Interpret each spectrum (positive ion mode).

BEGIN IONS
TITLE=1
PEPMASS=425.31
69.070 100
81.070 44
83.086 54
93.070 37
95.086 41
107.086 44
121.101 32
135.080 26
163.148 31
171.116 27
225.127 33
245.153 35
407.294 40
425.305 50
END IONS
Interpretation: Small ions: 171.116 C13H15+, 163.148 C12H19+, 135.080 C9H11O+, 121.101 C9H13+, 107.086 C8H11+, 95.086 C7H11+, 93.070 C7H9+. Eluted at 3374 s.

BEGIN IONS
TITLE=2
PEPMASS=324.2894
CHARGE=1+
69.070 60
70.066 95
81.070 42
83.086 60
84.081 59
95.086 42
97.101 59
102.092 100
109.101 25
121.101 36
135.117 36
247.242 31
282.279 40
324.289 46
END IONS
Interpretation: Small ions: 135.117 C10H15+, 121.101 C9H13+, 109.101 C8H13+, 102.092 C5H12NO+, 97.101 C7H13+, 95.086 C7H11+. Eluted at 3385 s.

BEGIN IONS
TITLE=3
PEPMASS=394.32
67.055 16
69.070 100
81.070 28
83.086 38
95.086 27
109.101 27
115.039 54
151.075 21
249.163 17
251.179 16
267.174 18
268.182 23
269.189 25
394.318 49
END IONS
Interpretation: Small ions: 151.075 C9H11O2+, 115.039 C5H7O3+, 109.101 C8H13+, 95.086 C7H11+. Eluted at 3383 s.

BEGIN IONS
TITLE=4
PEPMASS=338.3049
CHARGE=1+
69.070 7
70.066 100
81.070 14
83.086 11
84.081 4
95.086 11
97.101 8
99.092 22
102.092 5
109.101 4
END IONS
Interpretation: Small ions: 102.092 C5H12NO+, 99.092 C5H11N2+, 97.101 C7H13+, 95.086 C7H11+. Eluted at 3387 s.

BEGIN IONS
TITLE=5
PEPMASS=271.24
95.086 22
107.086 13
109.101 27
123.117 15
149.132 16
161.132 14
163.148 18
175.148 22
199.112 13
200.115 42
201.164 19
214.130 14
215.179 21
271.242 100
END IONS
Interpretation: Small ions: 163.148 C12H19+, 161.132 C12H17+, 149.132 C11H17+, 123.117 C9H15+, 109.101 C8H13+, 107.086 C8H11+. Eluted at 3372 s.

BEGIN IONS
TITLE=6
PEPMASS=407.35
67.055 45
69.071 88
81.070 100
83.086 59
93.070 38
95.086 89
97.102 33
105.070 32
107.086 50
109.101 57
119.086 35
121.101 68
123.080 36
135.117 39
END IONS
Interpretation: Small ions: 135.117 C10H15+, 123.080 C8H11O+, 121.101 C9H13+, 119.086 C9H11+, 109.101 C8H13+, 107.086 C8H11+, 105.070 C8H9+, 97.102 C7H13+, 95.086 C7H11+. Eluted at 3389 s.

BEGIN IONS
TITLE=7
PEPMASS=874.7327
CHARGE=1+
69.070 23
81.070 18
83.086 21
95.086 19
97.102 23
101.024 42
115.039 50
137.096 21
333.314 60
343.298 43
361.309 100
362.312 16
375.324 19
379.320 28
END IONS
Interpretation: Small ions: 137.096 C9H13O+, 115.039 C5H7O3+, 101.024 C4H5O3+, 97.102 C7H13+, 95.086 C7H11+. Eluted at 3383 s.

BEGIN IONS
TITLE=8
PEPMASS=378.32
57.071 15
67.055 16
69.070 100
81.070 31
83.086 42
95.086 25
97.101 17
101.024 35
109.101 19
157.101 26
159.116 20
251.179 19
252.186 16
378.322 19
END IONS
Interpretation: Small ions: 159.116 C12H15+, 157.101 C12H13+, 109.101 C8H13+, 101.024 C4H5O3+, 97.101 C7H13+, 95.086 C7H11+. Eluted at 3388 s.

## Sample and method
Species: Aspergillus wentii
Mass spectrometer: Q Exactive
Study: FAC-MS A terreus
